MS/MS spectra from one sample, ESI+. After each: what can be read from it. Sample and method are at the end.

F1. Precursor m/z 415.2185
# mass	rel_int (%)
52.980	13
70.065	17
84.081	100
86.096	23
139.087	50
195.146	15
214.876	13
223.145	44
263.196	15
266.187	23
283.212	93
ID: Low-mass fragments fit 86.096 C5H12N+, 84.081 C5H10N+, 70.065 C4H8N+. Often a marker: 86.096 (leucine or isoleucine immonium), 84.081 (lysine or pipecolate immonium), 70.065 (proline immonium); isomers are possible. Retention time: 748 s. Energy setting: 50.

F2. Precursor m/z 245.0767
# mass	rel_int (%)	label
70.065	100	C4H8N+
71.068	48
84.044	6	C4H6NO+
84.081	20	C5H10N+
85.084	15
86.096	5
129.102	4	C6H13N2O+
130.086	7	C6H12NO2+
130.106	4
131.090	6
147.113	6
148.116	6
ID: Best ion formula, uncertain: C9H13N2O6+. Confidence 0.53. The spectrum may be mixed. Retention time: 765 s. Energy setting: 50.
Structure candidates for C9H12N2O6 [M+H]+, most likely first: PyroGlu-Asp, O=C(O)CC(NC(=O)C1CCC(=O)N1)C(=O)O (10%) | none of these (90%)

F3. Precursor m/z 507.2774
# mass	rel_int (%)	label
70.065	48	C4H8N+
72.081	17	C4H10N+
86.060	84	C4H8NO+
86.096	100	C5H12N+
115.087	19	C5H11N2O+
143.118	40	C7H15N2O+
220.867	17
ID: Best ion formula, uncertain: C20H39N6O9+. This ion alone may not settle the call. Confidence 0.86. Retention time: 799 s. Energy setting: 50.

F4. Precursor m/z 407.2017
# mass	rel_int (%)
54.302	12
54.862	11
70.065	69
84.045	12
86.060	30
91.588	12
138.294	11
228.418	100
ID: Best ion formula, uncertain: C18H27N6O5+. This ion alone may not settle the call. Some main peaks are unassigned, so the spectrum may be mixed. Retention time: 839 s. Energy setting: 50.

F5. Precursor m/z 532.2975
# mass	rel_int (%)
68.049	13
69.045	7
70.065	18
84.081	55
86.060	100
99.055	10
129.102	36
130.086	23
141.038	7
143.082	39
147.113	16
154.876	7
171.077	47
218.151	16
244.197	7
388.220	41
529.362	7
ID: Low-mass fragments fit 147.113 C6H15N2O2+, 130.086 C6H12NO2+, 129.102 C6H13N2O+, 99.055 C4H7N2O+, 86.060 C4H8NO+, 84.081 C5H10N+, 70.065 C4H8N+, 69.045 C3H5N2+, 68.049 C4H6N+. Often a marker: 84.081 (lysine or pipecolate immonium), 70.065 (proline immonium); isomers are possible. The spectrum may be mixed. Retention time: 855 s. Energy setting: 50.

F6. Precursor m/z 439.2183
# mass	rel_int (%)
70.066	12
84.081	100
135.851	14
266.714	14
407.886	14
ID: Low-mass fragments fit 84.081 C5H10N+, 70.066 C4H8N+. Often a marker: 84.081 (lysine or pipecolate immonium); isomers are possible. Candidate ion formulas, none certain: C20H31N4O7+ 0.13. Retention time: 906 s. Energy setting: 50.

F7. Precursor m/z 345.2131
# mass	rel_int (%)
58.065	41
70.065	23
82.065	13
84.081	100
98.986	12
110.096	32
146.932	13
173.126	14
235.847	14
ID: Low-mass fragments fit 110.096 C7H12N+, 84.081 C5H10N+, 82.065 C5H8N+, 70.065 C4H8N+, 58.065 C3H8N+. Often a marker: 84.081 (lysine or pipecolate immonium), 70.065 (proline immonium); isomers are possible. Candidate ion formulas, none certain: C15H29N4O5+ 0.33. Retention time: 983 s. Energy setting: 50.

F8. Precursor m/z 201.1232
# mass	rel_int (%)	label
70.065	100	C4H8N+
84.081	73	C5H10N+
99.876	71
107.967	74
ID: C9H17N2O3+; most likely C9H16N2O3 as [M+H]+. No structure assigned. Confidence 0.71. Retention time: 1033 s. Energy setting: 50.

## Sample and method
Organism: Escherichia coli
Mass spectrometer: Thermo Orbitrap Exploris 240
Dose: 4x MIC
Strain: clinical isolate
Time: 0 h
Material: culture supernatant
Data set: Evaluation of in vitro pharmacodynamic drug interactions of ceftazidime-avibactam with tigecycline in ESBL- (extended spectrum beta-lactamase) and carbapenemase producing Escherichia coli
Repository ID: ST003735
